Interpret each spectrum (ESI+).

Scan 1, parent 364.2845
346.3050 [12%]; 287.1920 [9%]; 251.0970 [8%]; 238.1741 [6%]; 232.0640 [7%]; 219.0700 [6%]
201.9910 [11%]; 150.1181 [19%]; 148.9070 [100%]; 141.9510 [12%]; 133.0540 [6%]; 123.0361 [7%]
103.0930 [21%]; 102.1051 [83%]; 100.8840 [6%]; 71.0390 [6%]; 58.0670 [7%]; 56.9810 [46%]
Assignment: Best ion formula, uncertain: C22H38NO3+. Some main peaks are unassigned, so the spectrum may be mixed. RT = 3259 s

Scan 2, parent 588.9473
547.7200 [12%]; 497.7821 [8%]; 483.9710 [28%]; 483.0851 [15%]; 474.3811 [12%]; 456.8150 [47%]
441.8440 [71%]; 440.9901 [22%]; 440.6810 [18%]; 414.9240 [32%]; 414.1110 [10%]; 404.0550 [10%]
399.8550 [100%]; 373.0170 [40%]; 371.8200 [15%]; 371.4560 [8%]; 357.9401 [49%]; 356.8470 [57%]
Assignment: Likely inorganic or metal-containing ion. This scan alone may not settle the call. RT = 3259 s

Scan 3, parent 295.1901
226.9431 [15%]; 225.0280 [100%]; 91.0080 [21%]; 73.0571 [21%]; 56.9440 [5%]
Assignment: Best ion formula, uncertain: C17H27O4+. This ion alone may not settle the call. Some main peaks are unassigned, so the spectrum may be mixed. RT = 3259 s

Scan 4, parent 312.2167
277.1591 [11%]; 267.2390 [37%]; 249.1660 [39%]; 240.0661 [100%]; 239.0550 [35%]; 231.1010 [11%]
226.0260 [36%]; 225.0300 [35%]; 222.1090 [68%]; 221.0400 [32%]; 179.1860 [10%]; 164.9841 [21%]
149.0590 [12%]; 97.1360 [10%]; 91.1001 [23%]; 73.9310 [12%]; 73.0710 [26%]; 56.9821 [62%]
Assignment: Best ion formula, uncertain: C17H30NO4+. Some main peaks are unassigned, so the spectrum may be mixed. RT = 3262 s

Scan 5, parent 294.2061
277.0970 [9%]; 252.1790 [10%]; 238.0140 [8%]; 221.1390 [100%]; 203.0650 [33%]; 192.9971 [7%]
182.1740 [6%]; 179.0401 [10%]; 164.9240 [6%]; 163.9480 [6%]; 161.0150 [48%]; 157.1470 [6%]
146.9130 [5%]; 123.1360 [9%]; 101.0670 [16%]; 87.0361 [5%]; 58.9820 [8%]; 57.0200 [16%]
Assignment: Best ion formula, uncertain: C17H28NO3+. RT = 3262 s

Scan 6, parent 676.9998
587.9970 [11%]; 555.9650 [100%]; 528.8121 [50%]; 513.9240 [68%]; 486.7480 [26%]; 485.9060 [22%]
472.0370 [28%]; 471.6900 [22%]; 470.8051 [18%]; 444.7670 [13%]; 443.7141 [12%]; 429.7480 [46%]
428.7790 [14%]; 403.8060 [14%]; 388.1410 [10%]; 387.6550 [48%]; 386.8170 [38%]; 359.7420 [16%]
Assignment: Likely inorganic or metal-containing ion. RT = 3259 s

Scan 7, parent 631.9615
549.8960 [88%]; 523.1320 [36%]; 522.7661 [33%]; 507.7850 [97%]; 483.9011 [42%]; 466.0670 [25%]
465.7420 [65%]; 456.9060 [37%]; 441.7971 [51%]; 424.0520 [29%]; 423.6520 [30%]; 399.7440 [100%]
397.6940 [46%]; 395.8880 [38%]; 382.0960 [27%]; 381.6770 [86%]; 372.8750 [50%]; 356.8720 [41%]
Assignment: Likely inorganic or metal-containing ion. RT = 3259 s

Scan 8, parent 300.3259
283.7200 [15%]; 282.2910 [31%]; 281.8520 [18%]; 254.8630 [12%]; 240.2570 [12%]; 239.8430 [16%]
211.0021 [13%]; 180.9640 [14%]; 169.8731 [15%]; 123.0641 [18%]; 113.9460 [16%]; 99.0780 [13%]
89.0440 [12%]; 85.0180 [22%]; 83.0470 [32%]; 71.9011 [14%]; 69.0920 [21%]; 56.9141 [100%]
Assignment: No formula scored well. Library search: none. RT = 3259 s

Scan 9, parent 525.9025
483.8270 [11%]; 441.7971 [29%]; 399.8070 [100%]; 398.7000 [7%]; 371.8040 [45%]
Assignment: Likely inorganic or metal-containing ion. RT = 3259 s

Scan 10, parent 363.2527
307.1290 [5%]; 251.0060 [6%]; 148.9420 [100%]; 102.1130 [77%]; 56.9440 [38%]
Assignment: Best ion formula, uncertain: C22H35O4+. This scan alone may not settle the call. Some main peaks are unassigned, so the spectrum may be mixed. RT = 3262 s

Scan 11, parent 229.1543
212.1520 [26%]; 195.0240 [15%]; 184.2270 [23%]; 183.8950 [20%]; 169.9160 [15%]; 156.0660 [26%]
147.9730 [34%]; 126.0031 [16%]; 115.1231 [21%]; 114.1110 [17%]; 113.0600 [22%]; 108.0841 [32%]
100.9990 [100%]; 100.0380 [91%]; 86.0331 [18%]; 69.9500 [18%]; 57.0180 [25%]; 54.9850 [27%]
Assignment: Best ion formula, uncertain: C11H21N2O3+. This scan alone may not settle the call. Some main peaks are unassigned, so the spectrum may be mixed. RT = 3262 s

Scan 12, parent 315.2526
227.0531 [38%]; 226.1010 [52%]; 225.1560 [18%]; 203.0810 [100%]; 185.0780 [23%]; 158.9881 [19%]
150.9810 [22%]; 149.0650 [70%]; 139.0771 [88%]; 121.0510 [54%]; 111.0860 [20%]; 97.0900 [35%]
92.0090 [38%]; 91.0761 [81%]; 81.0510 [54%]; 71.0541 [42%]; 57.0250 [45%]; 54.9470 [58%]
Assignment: Best ion formula, uncertain: C18H35O4+. This scan alone may not settle the call. Some main peaks are unassigned, so the spectrum may be mixed. RT = 3262 s

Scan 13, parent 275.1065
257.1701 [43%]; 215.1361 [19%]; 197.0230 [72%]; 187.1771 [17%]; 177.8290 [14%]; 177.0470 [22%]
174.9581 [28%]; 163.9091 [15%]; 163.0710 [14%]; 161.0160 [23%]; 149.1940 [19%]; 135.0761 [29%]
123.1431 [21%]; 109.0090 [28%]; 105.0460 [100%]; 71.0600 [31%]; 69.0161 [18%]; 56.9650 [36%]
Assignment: No formula scored well. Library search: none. RT = 3261 s

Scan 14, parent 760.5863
298.8350 [4%]; 186.0900 [15%] = C12H12NO+; 185.0181 [21%]; 184.0381 [100%] = C11H6NO2+; 102.0000 [4%]
Assignment: Probably PC 34:1, C42H82NO8P, as [M+H]+. This scan alone may not settle the call. RT = 3262 s

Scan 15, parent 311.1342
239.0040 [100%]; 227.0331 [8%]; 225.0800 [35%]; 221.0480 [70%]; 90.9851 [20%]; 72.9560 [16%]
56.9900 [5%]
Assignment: Likely siloxane background ion. This scan alone may not settle the call. RT = 3261 s

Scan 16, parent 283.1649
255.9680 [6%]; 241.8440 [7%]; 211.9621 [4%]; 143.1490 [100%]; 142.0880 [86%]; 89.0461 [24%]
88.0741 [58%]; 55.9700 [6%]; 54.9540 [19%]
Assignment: Best ion formula, uncertain: C14H23N2O4+. This scan alone may not settle the call. Some main peaks are unassigned, so the spectrum may be mixed. RT = 3262 s

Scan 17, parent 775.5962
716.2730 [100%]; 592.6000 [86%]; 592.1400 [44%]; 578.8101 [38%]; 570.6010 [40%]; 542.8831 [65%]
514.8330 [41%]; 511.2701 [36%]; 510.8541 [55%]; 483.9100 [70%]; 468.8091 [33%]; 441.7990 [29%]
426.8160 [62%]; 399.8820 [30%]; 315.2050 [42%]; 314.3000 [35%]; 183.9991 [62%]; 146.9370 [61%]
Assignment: Best ion formula, uncertain: C42H84N2O8P+. Some main peaks are unassigned, so the spectrum may be mixed. RT = 3261 s

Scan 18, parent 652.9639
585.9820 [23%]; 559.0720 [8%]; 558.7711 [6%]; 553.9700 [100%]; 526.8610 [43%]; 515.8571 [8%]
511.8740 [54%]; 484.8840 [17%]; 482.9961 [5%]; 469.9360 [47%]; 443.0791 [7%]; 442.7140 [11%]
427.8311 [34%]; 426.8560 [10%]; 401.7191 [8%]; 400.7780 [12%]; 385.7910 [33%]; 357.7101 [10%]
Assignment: Likely inorganic or metal-containing ion. RT = 3258 s

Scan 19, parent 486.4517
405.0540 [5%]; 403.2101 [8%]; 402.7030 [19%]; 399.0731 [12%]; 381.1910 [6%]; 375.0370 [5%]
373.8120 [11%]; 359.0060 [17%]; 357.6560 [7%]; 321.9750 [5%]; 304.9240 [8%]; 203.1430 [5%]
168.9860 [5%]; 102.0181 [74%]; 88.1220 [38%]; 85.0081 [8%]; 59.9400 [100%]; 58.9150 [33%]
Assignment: Best ion formula, uncertain: C29H60NO4+. Some main peaks are unassigned, so the spectrum may be mixed. RT = 3260 s

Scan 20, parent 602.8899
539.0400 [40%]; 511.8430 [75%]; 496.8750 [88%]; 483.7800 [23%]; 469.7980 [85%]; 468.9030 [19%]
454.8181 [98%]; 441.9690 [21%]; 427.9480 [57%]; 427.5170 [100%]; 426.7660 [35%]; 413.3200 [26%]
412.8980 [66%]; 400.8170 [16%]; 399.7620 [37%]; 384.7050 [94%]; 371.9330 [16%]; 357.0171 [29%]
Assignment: Likely inorganic or metal-containing ion. RT = 3259 s

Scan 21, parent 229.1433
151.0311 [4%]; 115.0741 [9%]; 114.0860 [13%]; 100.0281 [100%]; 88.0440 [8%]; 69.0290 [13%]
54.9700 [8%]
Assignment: Best ion formula, uncertain: C12H21O4+. This ion alone may not settle the call. Some main peaks are unassigned, so the spectrum may be mixed. RT = 3260 s

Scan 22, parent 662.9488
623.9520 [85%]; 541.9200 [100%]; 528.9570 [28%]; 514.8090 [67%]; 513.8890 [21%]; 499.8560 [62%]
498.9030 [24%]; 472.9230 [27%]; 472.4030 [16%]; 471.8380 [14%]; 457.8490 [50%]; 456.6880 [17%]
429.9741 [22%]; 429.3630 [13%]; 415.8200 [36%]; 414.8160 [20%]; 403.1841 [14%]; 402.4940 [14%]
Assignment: Likely inorganic or metal-containing ion. RT = 3260 s

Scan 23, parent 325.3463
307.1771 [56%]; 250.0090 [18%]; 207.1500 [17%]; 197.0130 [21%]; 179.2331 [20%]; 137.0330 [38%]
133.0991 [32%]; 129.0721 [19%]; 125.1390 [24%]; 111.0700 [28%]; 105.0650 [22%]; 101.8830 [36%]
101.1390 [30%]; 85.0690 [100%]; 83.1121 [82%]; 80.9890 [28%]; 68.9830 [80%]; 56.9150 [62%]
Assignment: No formula scored well. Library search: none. RT = 3260 s

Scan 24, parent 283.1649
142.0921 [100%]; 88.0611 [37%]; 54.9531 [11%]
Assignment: Best ion formula, uncertain: C14H23N2O4+. This scan alone may not settle the call. Some main peaks are unassigned, so the spectrum may be mixed. RT = 3261 s

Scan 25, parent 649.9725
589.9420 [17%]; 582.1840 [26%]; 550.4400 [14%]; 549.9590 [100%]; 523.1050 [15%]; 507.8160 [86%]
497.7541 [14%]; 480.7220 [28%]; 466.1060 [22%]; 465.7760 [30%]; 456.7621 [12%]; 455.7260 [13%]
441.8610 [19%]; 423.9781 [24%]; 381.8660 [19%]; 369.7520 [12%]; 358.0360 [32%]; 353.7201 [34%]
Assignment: Likely inorganic or metal-containing ion. RT = 3260 s

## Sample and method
Organism: Homo sapiens
Acquired on: Orbitrap Eclipse
Study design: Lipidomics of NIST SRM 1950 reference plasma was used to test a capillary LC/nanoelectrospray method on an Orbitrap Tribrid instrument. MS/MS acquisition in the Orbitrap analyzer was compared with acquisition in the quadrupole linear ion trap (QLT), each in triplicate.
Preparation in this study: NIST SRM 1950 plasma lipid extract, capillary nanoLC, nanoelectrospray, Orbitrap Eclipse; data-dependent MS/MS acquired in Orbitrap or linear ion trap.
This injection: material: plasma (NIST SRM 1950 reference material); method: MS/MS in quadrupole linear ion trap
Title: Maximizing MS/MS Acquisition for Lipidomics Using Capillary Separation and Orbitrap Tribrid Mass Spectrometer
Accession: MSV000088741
